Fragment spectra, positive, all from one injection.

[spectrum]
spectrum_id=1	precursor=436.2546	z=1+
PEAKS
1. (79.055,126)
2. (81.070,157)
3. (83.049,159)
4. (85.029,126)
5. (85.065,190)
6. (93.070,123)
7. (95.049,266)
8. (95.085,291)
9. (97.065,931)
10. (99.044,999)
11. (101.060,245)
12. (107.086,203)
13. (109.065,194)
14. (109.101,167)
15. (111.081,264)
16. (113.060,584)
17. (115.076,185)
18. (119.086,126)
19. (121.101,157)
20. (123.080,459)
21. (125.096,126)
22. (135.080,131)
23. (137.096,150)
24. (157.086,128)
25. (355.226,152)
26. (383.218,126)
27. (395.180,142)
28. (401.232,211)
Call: C20H38NO9+; most likely C20H34O9 as [M+NH4]+. No structure assigned. (p = 0.85). Observed at 9.6 min.
Peaks:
- 157.086 C8H13O3+
- 137.096 C9H13O+
- 135.080 C9H11O+
- 125.096 C8H13O+
- 121.101 C9H13+
- 119.086 C9H11+
- 115.076 C6H11O2+
- 113.060 C6H9O2+
- 111.081 C7H11O+
- 109.101 C8H13+
- 109.065 C7H9O+
- 107.086 C8H11+
- 101.060 C5H9O2+
- 99.044 C5H7O2+
- 97.065 C6H9O+
- 95.085 C7H11+
- 95.049 C6H7O+
- 93.070 C7H9+
- 85.065 C5H9O+
- 85.029 C4H5O2+
- 83.049 C5H7O+
- 81.070 C6H9+
- 79.055 C6H7+

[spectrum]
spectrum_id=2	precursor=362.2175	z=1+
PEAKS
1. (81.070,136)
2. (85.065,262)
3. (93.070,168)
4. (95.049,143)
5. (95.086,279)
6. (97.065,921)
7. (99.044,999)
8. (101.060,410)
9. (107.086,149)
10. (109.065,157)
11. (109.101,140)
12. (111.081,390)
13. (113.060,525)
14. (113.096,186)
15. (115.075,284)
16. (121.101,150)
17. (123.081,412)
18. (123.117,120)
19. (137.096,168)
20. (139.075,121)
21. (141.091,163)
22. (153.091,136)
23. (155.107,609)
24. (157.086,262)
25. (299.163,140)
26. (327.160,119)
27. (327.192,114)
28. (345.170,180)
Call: Tentative composition C17H32NO7+. (p = 0.81). Observed at 9.2 min.
Structure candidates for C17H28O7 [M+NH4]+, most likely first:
- Monic acid A, CC(=CC(=O)O)CC1OCC(CC2OC2C(C)C(C)O)C(O)C1O 0.29
- CC(=CC(=O)O)C(O)C1OCC(CC=CC(C)C(C)O)C(O)C1O 0.04
- not listed 0.67
Peaks:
- 157.086 C8H13O3+
- 155.107 C9H15O2+
- 153.091 C9H13O2+
- 141.091 C8H13O2+
- 139.075 C8H11O2+
- 137.096 C9H13O+
- 123.117 C9H15+
- 121.101 C9H13+
- 115.075 C6H11O2+
- 113.096 C7H13O+
- 113.060 C6H9O2+
- 111.081 C7H11O+
- 109.101 C8H13+
- 109.065 C7H9O+
- 107.086 C8H11+
- 101.060 C5H9O2+
- 99.044 C5H7O2+
- 97.065 C6H9O+
- 95.086 C7H11+
- 95.049 C6H7O+
- 93.070 C7H9+
- 85.065 C5H9O+
- 81.070 C6H9+

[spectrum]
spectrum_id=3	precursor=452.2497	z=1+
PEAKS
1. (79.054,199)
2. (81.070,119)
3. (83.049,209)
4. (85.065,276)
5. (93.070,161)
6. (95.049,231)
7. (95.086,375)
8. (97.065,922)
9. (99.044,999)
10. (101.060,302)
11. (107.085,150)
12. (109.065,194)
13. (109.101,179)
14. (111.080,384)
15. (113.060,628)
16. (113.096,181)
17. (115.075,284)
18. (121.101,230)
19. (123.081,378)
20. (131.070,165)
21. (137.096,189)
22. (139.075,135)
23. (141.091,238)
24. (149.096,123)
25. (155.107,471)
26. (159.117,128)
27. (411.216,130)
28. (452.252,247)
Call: C20H38NO10+; most likely C20H34O10 as [M+NH4]+. No structure assigned. (p = 0.74). Observed at 9.6 min.
Peaks:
- 452.252 C20H38NO10+ precursor
- 159.117 C12H15+
- 155.107 C9H15O2+
- 149.096 C10H13O+
- 141.091 C8H13O2+
- 139.075 C8H11O2+
- 137.096 C9H13O+
- 131.070 C6H11O3+
- 121.101 C9H13+
- 115.075 C6H11O2+
- 113.096 C7H13O+
- 113.060 C6H9O2+
- 111.080 C7H11O+
- 109.101 C8H13+
- 109.065 C7H9O+
- 107.085 C8H11+
- 101.060 C5H9O2+
- 99.044 C5H7O2+
- 97.065 C6H9O+
- 95.086 C7H11+
- 95.049 C6H7O+
- 93.070 C7H9+
- 85.065 C5H9O+
- 83.049 C5H7O+
- 81.070 C6H9+
- 79.054 C6H7+

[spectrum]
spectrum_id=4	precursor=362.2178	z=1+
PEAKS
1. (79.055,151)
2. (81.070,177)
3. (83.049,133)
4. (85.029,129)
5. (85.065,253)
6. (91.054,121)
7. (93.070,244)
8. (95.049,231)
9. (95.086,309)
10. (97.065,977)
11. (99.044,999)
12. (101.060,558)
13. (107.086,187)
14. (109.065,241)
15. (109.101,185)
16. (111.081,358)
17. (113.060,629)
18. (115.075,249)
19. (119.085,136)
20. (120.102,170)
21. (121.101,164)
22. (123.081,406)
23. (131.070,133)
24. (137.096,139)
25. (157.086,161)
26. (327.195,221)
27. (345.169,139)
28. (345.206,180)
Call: C17H32NO7+; most likely C17H28O7 as [M+NH4]+. No structure assigned. (p = 0.83). Observed at 9.5 min.
Peaks:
- 157.086 C8H13O3+
- 137.096 C9H13O+
- 131.070 C6H11O3+
- 121.101 C9H13+
- 119.085 C9H11+
- 115.075 C6H11O2+
- 113.060 C6H9O2+
- 111.081 C7H11O+
- 109.101 C8H13+
- 109.065 C7H9O+
- 107.086 C8H11+
- 101.060 C5H9O2+
- 99.044 C5H7O2+
- 97.065 C6H9O+
- 95.086 C7H11+
- 95.049 C6H7O+
- 93.070 C7H9+
- 91.054 C7H7+
- 85.065 C5H9O+
- 85.029 C4H5O2+
- 83.049 C5H7O+
- 81.070 C6H9+
- 79.055 C6H7+

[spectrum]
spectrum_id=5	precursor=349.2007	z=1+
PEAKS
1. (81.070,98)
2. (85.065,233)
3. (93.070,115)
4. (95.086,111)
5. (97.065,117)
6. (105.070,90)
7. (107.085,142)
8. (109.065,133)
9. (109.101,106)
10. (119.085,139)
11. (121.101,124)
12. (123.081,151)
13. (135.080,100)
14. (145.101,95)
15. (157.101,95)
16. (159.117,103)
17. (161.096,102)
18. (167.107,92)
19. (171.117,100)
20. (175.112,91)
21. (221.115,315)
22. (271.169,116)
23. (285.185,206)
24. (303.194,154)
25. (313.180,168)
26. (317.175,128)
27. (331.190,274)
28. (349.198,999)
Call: Losses from the precursor: H2O to 331.190, 2 H2O to 313.180, CH2O2 to 303.194, CH2O2 + H2O to 285.185. By mass alone: 171.117 C13H15+, 167.107 C10H15O2+, 159.117 C12H15+, 157.101 C12H13+, 145.101 C11H13+, 135.080 C9H11O+, 121.101 C9H13+, 119.085 C9H11+, 109.101 C8H13+, 109.065 C7H9O+, 107.085 C8H11+, 105.070 C8H9+, 97.065 C6H9O+, 95.086 C7H11+, 93.070 C7H9+, 85.065 C5H9O+, 81.070 C6H9+. Observed at 9.1 min.

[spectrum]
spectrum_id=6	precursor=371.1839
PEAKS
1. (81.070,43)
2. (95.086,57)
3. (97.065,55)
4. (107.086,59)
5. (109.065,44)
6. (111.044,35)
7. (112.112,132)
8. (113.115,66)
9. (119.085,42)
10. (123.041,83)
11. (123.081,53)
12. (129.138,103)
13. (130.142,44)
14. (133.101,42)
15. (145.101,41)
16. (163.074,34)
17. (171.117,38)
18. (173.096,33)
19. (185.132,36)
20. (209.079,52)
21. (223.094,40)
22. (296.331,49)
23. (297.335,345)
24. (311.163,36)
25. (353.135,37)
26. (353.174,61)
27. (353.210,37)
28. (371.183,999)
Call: Tentative composition C20H28NaO5+. This scan alone may not settle the call. (p = 0.72). Observed at 8.7 min.
Peaks:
- 371.183 C20H28NaO5+ precursor
- 353.174 C20H26NaO4+
- 311.163 C20H23O3+
- 223.094 C10H16NaO4+
- 209.079 C9H14NaO4+
- 185.132 C14H17+
- 173.096 C12H13O+
- 171.117 C13H15+
- 163.074 C8H12NaO2+
- 145.101 C11H13+
- 133.101 C10H13+
- 123.041 C5H8NaO2+
- 119.085 C9H11+
- 111.044 C6H7O2+
- 109.065 C7H9O+
- 107.086 C8H11+
- 97.065 C6H9O+
- 95.086 C7H11+
- 81.070 C6H9+

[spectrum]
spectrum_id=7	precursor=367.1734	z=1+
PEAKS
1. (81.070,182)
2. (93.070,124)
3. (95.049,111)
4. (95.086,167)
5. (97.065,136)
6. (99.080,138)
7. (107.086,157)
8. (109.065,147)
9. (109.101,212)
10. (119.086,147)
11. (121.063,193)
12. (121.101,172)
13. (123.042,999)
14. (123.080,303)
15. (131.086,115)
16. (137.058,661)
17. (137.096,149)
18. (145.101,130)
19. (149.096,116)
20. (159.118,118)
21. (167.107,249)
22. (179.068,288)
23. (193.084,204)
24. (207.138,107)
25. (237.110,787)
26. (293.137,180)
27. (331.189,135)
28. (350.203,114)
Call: By mass alone: 167.107 C10H15O2+, 149.096 C10H13O+, 145.101 C11H13+, 137.096 C9H13O+, 131.086 C10H11+, 121.101 C9H13+, 119.086 C9H11+, 109.101 C8H13+, 109.065 C7H9O+, 107.086 C8H11+, 99.080 C6H11O+, 97.065 C6H9O+, 95.086 C7H11+, 95.049 C6H7O+, 93.070 C7H9+, 81.070 C6H9+. Observed at 9.6 min.

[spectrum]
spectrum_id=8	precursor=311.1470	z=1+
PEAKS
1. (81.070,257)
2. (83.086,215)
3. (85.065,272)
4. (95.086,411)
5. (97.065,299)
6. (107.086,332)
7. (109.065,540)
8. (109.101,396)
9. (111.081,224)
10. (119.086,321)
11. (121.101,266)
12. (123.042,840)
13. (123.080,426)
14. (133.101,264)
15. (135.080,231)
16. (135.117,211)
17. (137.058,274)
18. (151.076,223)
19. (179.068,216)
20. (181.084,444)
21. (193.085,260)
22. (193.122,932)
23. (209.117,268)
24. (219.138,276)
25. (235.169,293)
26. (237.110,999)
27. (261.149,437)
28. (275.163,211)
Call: Tentative composition C14H24NaO6+. (p = 0.56). Observed at 9.5 min.
Peaks:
- 237.110 C11H18NaO4+
- 219.138 C14H19O2+
- 209.117 C12H17O3+
- 193.122 C12H17O2+
- 193.085 C9H14NaO3+
- 181.084 C8H14NaO3+
- 179.068 C8H12NaO3+
- 151.076 C9H11O2+
- 137.058 C6H10NaO2+
- 135.117 C10H15+
- 135.080 C9H11O+
- 133.101 C10H13+
- 123.042 C5H8NaO2+
- 121.101 C9H13+
- 119.086 C9H11+
- 111.081 C7H11O+
- 109.101 C8H13+
- 109.065 C7H9O+
- 107.086 C8H11+
- 97.065 C6H9O+
- 95.086 C7H11+
- 85.065 C5H9O+
- 83.086 C6H11+
- 81.070 C6H9+

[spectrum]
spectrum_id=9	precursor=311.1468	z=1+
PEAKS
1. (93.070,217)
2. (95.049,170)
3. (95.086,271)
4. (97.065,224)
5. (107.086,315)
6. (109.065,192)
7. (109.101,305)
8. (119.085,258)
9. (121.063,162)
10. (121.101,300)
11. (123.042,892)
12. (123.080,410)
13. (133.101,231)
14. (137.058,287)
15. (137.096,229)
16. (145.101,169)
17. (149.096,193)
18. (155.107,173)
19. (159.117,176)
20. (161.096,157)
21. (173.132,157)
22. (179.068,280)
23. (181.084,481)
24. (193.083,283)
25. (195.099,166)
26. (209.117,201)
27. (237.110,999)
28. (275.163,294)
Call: Tentative composition C14H24NaO6+. (p = 0.77). Observed at 9.0 min.
Peaks:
- 237.110 C11H18NaO4+
- 209.117 C12H17O3+
- 195.099 C9H16NaO3+
- 193.083 C9H14NaO3+
- 181.084 C8H14NaO3+
- 179.068 C8H12NaO3+
- 173.132 C13H17+
- 161.096 C11H13O+
- 159.117 C12H15+
- 155.107 C9H15O2+
- 149.096 C10H13O+
- 145.101 C11H13+
- 137.096 C9H13O+
- 137.058 C6H10NaO2+
- 133.101 C10H13+
- 123.042 C5H8NaO2+
- 121.101 C9H13+
- 121.063 C6H10NaO+
- 119.085 C9H11+
- 109.101 C8H13+
- 109.065 C7H9O+
- 107.086 C8H11+
- 97.065 C6H9O+
- 95.086 C7H11+
- 95.049 C6H7O+
- 93.070 C7H9+

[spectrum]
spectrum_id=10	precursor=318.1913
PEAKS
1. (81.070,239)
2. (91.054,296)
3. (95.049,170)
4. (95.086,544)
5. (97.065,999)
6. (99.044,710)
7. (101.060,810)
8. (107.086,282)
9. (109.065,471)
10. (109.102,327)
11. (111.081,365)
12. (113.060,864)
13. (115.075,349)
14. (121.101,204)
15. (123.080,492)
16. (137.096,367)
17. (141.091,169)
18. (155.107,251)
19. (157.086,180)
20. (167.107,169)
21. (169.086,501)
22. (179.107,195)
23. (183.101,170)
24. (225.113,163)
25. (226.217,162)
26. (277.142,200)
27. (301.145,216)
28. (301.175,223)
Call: C15H28NO6+; most likely C15H24O6 as [M+NH4]+. No structure assigned. (p = 0.90). Observed at 8.6 min.
Peaks:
- 225.113 C12H17O4+
- 183.101 C10H15O3+
- 169.086 C9H13O3+
- 167.107 C10H15O2+
- 157.086 C8H13O3+
- 155.107 C9H15O2+
- 141.091 C8H13O2+
- 137.096 C9H13O+
- 121.101 C9H13+
- 115.075 C6H11O2+
- 113.060 C6H9O2+
- 111.081 C7H11O+
- 109.102 C8H13+
- 109.065 C7H9O+
- 107.086 C8H11+
- 101.060 C5H9O2+
- 99.044 C5H7O2+
- 97.065 C6H9O+
- 95.086 C7H11+
- 95.049 C6H7O+
- 91.054 C7H7+
- 81.070 C6H9+

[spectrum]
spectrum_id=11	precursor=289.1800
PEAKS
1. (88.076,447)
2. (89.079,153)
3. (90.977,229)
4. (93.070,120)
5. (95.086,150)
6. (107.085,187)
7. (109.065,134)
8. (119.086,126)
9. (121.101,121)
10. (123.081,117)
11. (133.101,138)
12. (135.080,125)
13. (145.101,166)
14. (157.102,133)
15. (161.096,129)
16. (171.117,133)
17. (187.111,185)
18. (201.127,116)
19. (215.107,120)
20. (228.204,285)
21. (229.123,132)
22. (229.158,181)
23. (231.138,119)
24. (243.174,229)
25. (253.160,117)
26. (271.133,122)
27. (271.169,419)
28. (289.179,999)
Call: Composition C18H25O3+; not identified further. (p = 0.93). Observed at 9.2 min.
Structure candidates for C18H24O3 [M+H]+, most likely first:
- CC12CCC3C(CCC45CC(=O)CCC34O5)C1CCC2=O 0.15
- CC12CCC3C(CCC4=CC(=O)CC43C)C1CCC(=O)O2 0.09
- not listed 0.76
Peaks:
- 289.179 C18H25O3+ precursor
- 271.169 C18H23O2+
- 243.174 C17H23O+
- 231.138 C15H19O2+
- 229.158 C16H21O+
- 229.123 C15H17O2+
- 215.107 C14H15O2+
- 201.127 C14H17O+
- 187.111 C13H15O+
- 171.117 C13H15+
- 161.096 C11H13O+
- 157.102 C12H13+
- 145.101 C11H13+
- 135.080 C9H11O+
- 133.101 C10H13+
- 121.101 C9H13+
- 119.086 C9H11+
- 109.065 C7H9O+
- 107.085 C8H11+
- 95.086 C7H11+
- 93.070 C7H9+

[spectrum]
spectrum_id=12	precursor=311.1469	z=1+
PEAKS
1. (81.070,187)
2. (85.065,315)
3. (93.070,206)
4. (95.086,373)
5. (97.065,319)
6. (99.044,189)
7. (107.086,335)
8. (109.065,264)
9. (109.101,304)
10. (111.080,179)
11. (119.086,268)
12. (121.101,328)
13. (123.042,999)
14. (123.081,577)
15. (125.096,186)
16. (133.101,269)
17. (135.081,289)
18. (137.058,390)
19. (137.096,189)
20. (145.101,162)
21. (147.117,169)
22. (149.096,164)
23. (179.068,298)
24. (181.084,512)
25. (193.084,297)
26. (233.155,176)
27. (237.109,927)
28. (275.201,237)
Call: Tentative composition C14H24NaO6+. (p = 0.77). Observed at 9.2 min.
Peaks:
- 237.109 C11H18NaO4+
- 193.084 C9H14NaO3+
- 181.084 C8H14NaO3+
- 179.068 C8H12NaO3+
- 149.096 C10H13O+
- 147.117 C11H15+
- 145.101 C11H13+
- 137.096 C9H13O+
- 137.058 C6H10NaO2+
- 135.081 C9H11O+
- 133.101 C10H13+
- 125.096 C8H13O+
- 123.042 C5H8NaO2+
- 121.101 C9H13+
- 119.086 C9H11+
- 111.080 C7H11O+
- 109.101 C8H13+
- 109.065 C7H9O+
- 107.086 C8H11+
- 99.044 C5H7O2+
- 97.065 C6H9O+
- 95.086 C7H11+
- 93.070 C7H9+
- 85.065 C5H9O+
- 81.070 C6H9+

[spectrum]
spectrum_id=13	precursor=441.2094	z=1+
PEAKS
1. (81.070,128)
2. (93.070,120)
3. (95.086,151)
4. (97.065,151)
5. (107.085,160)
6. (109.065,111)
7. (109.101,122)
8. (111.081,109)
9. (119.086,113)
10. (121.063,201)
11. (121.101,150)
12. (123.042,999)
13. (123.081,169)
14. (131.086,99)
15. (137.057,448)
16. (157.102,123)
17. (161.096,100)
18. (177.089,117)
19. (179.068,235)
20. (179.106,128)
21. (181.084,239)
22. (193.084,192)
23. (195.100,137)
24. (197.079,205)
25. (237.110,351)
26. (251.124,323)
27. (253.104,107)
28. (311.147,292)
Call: C20H34NaO9+; most likely C20H34O9 as [M+Na]+. No structure assigned. (p = 0.78). Observed at 9.4 min.
Peaks:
- 311.147 C14H24NaO6+
- 253.104 C11H18NaO5+
- 237.110 C11H18NaO4+
- 197.079 C8H14NaO4+
- 195.100 C9H16NaO3+
- 193.084 C9H14NaO3+
- 181.084 C8H14NaO3+
- 179.068 C8H12NaO3+
- 177.089 C9H14NaO2+
- 161.096 C11H13O+
- 157.102 C12H13+
- 137.057 C6H10NaO2+
- 131.086 C10H11+
- 123.042 C5H8NaO2+
- 121.101 C9H13+
- 121.063 C6H10NaO+
- 119.086 C9H11+
- 111.081 C7H11O+
- 109.101 C8H13+
- 109.065 C7H9O+
- 107.085 C8H11+
- 97.065 C6H9O+
- 95.086 C7H11+
- 93.070 C7H9+
- 81.070 C6H9+

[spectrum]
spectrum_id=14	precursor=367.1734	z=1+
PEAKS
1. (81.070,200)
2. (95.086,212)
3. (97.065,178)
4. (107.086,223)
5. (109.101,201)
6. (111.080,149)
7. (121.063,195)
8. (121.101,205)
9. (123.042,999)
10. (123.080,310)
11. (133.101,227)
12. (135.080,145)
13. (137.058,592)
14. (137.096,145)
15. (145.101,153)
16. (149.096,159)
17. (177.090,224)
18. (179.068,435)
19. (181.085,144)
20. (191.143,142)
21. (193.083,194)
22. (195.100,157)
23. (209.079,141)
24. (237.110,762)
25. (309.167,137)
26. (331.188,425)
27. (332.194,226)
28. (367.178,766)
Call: By mass alone: 149.096 C10H13O+, 145.101 C11H13+, 137.096 C9H13O+, 135.080 C9H11O+, 133.101 C10H13+, 121.101 C9H13+, 111.080 C7H11O+, 109.101 C8H13+, 107.086 C8H11+, 97.065 C6H9O+, 95.086 C7H11+, 81.070 C6H9+. Observed at 9.2 min.

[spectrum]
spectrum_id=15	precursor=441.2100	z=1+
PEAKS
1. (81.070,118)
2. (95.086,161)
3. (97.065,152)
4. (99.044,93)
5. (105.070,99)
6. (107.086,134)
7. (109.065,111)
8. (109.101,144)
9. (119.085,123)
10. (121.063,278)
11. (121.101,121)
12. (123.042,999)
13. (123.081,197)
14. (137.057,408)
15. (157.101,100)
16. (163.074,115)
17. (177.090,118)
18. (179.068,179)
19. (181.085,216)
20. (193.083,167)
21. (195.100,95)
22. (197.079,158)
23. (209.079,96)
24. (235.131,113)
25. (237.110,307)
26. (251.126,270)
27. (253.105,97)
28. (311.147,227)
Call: C20H34NaO9+; most likely C20H34O9 as [M+Na]+. No structure assigned. (p = 0.79). Observed at 9.6 min.
Peaks:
- 311.147 C14H24NaO6+
- 253.105 C11H18NaO5+
- 251.126 C12H20NaO4+
- 237.110 C11H18NaO4+
- 235.131 C12H20NaO3+
- 209.079 C9H14NaO4+
- 197.079 C8H14NaO4+
- 195.100 C9H16NaO3+
- 193.083 C9H14NaO3+
- 179.068 C8H12NaO3+
- 157.101 C12H13+
- 137.057 C6H10NaO2+
- 123.042 C5H8NaO2+
- 121.101 C9H13+
- 121.063 C6H10NaO+
- 119.085 C9H11+
- 109.101 C8H13+
- 109.065 C7H9O+
- 107.086 C8H11+
- 105.070 C8H9+
- 99.044 C5H7O2+
- 97.065 C6H9O+
- 95.086 C7H11+
- 81.070 C6H9+

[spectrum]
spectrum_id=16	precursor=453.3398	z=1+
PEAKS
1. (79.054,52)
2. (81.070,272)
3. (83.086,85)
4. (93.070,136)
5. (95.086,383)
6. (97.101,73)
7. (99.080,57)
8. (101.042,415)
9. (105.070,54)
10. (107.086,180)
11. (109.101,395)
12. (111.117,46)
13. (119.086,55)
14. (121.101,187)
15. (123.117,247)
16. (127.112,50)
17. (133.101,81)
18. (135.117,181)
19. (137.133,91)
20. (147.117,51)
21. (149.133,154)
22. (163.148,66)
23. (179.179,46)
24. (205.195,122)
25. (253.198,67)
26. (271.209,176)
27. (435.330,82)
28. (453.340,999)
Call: Losses from the precursor: H2O to 435.330. Candidate ion formulas, none certain: C27H49O3S+, score 0.75. Under C27H49O3S+: fragments: 435.330 C27H47O2S+, 271.209 C16H31OS+, 253.198 C16H29S+, 205.195 C15H25+, 179.179 C13H23+, 163.148 C12H19+, 149.133 C11H17+, 147.117 C11H15+, 137.133 C10H17+, 135.117 C10H15+, 133.101 C10H13+, 127.112 C8H15O+, 123.117 C9H15+, 121.101 C9H13+, 119.086 C9H11+, 111.117 C8H15+, 109.101 C8H13+, 107.086 C8H11+, 105.070 C8H9+, 101.042 C5H9S+, 99.080 C6H11O+, 97.101 C7H13+, 95.086 C7H11+, 93.070 C7H9+, 83.086 C6H11+, 81.070 C6H9+, 79.054 C6H7+. Observed at 8.6 min.

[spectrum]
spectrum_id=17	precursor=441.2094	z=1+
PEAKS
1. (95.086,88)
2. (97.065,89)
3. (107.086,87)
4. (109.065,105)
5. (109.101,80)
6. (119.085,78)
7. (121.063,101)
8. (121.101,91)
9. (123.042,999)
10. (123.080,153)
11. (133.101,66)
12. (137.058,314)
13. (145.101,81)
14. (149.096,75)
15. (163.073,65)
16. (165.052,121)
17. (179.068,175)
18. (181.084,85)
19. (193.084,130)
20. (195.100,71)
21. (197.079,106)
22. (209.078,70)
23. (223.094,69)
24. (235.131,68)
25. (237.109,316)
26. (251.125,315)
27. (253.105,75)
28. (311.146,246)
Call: C20H34NaO9+; most likely C20H34O9 as [M+Na]+. No structure assigned. (p = 0.79). Observed at 9.3 min.
Peaks:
- 311.146 C14H24NaO6+
- 253.105 C11H18NaO5+
- 251.125 C12H20NaO4+
- 237.109 C11H18NaO4+
- 235.131 C12H20NaO3+
- 223.094 C10H16NaO4+
- 209.078 C9H14NaO4+
- 197.079 C8H14NaO4+
- 195.100 C9H16NaO3+
- 193.084 C9H14NaO3+
- 181.084 C8H14NaO3+
- 179.068 C8H12NaO3+
- 165.052 C7H10NaO3+
- 163.073 C8H12NaO2+
- 149.096 C10H13O+
- 145.101 C11H13+
- 137.058 C6H10NaO2+
- 133.101 C10H13+
- 123.042 C5H8NaO2+
- 121.101 C9H13+
- 121.063 C6H10NaO+
- 119.085 C9H11+
- 109.101 C8H13+
- 109.065 C7H9O+
- 107.086 C8H11+
- 97.065 C6H9O+
- 95.086 C7H11+

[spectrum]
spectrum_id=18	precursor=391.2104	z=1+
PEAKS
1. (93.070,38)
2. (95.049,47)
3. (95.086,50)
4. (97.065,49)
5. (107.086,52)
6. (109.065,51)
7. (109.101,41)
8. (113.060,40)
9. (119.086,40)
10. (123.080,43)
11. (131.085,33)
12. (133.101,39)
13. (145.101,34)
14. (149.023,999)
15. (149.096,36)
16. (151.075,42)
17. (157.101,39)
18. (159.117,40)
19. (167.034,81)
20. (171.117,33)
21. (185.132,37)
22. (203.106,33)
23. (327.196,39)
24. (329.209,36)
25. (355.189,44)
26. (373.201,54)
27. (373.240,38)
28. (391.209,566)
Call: Candidate ion formulas, none certain: C22H31O6+, score 0.83. Under C22H31O6+: fragment formulas: 373.201 C22H29O5+, 167.034 C8H7O4+, 151.075 C9H11O2+, 149.023 C8H5O3+, 119.086 C9H11+, 109.101 C8H13+, 109.065 C7H9O+, 107.086 C8H11+, 97.065 C6H9O+, 95.086 C7H11+, 95.049 C6H7O+. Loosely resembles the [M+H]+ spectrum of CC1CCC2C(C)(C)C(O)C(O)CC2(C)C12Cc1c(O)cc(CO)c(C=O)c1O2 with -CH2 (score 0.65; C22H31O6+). Observed at 9.1 min.

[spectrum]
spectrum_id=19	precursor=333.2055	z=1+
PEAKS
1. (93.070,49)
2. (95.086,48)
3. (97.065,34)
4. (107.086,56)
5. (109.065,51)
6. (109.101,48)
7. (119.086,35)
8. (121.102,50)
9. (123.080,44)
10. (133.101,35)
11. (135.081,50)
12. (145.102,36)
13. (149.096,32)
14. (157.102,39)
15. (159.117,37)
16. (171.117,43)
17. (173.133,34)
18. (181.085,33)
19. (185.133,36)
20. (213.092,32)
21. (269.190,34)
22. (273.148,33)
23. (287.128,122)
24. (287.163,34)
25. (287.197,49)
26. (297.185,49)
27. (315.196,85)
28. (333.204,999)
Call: Composition C20H29O4+; not identified further. (p = 1.00). Observed at 9.5 min.
Peaks:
- 333.204 C20H29O4+ precursor
- 315.196 C20H27O3+
- 297.185 C20H25O2+
- 287.163 C18H23O3+
- 273.148 C17H21O3+
- 269.190 C19H25O+
- 185.133 C14H17+
- 173.133 C13H17+
- 171.117 C13H15+
- 159.117 C12H15+
- 157.102 C12H13+
- 149.096 C10H13O+
- 145.102 C11H13+
- 135.081 C9H11O+
- 133.101 C10H13+
- 121.102 C9H13+
- 119.086 C9H11+
- 109.101 C8H13+
- 109.065 C7H9O+
- 107.086 C8H11+
- 97.065 C6H9O+
- 95.086 C7H11+
- 93.070 C7H9+

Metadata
Source given for the study: environmental samples
MS platform: Q Exactive
Study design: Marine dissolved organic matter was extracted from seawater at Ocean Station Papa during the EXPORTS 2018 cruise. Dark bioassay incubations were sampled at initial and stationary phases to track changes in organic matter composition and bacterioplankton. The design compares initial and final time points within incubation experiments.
Setting: dark incubation experiment
Material: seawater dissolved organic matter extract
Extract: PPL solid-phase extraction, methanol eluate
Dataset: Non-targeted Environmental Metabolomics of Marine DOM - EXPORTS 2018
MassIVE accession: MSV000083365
